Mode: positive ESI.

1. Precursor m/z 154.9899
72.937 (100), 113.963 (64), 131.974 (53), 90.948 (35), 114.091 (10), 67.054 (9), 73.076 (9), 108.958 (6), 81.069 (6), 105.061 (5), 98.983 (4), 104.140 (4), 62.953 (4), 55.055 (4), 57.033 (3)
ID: Likely iron adduct ion: FeC4H7N2O+. Estimated probability 0.95. RT = 6.5 min

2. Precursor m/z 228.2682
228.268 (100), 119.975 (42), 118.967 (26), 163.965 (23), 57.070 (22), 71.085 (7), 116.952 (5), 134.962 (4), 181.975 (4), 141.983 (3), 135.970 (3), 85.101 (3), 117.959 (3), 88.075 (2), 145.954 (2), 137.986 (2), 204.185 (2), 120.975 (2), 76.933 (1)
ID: Ion formula probably C15H34N+. RT = 6.5 min

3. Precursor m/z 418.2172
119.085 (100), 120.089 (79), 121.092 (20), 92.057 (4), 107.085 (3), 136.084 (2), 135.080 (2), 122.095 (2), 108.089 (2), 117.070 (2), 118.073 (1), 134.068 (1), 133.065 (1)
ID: Fragments with one fitting formula: 119.085 C9H11+. Ranked ion formulas (unconfirmed): C18H32N3O8+ 0.32. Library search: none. RT = 6.5 min

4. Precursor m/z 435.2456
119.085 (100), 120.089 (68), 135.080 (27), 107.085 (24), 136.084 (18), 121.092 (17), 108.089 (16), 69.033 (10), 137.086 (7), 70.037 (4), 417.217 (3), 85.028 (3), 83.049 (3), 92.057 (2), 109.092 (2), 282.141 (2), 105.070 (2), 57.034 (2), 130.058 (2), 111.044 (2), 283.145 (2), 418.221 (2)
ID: Fragments with one fitting formula: 135.080 C9H11O+, 119.085 C9H11+, 107.085 C8H11+, 69.033 C4H5O+. Ranked ion formulas (unconfirmed): C18H35N4O8+ 0.11. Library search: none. RT = 6.5 min

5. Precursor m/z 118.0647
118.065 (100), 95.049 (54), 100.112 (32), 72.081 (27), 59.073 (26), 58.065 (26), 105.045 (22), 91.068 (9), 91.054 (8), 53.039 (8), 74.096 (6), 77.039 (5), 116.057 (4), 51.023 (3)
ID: Composition C8H8N+; not identified further. RT = 6.6 min

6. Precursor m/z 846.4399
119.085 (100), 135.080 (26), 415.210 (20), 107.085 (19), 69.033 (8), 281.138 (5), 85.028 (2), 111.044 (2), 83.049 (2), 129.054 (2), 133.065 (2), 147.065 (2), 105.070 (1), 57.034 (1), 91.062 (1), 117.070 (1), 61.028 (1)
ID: Ion formula probably C48H64NO12+. Another ion of the same compound would help confirm this. Estimated probability 0.55. RT = 6.6 min.
Peak assignments: 69.033 C4H5O+ | 107.085 C8H11+ | 119.085 C9H11+ | 135.080 C9H11O+ | 281.138 C15H21O5+ | 415.210 C24H31O6+

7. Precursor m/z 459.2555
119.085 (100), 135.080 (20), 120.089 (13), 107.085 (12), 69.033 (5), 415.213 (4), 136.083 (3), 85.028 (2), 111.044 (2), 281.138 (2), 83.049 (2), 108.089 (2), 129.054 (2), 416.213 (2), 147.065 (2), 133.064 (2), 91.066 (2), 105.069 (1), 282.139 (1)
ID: Probably MGMG 12:0, C21H40O9, as [M+Na]+. Another ion of the same compound would help confirm this. Estimated probability 0.73. RT = 6.6 min.
Peak assignments: 69.033 C4H5O+ | 107.085 C8H11+ | 119.085 C9H11+ | 135.080 C9H11O+

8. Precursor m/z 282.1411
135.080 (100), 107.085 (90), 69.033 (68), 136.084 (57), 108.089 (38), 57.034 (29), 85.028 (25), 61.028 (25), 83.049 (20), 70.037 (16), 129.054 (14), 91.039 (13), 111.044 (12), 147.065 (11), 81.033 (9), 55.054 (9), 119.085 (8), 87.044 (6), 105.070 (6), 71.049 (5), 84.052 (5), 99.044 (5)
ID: Composition C15H21O5+; not identified further. What was isolated is the M+1 isotope of that ion. Estimated probability 0.96. RT = 6.6 min

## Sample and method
Species: Mus musculus
Mass spectrometer: Q Exactive
Material: feces
Extract: 70% methanol
Genotype: wild type
Dataset: BAAT knockout mouse metabolome
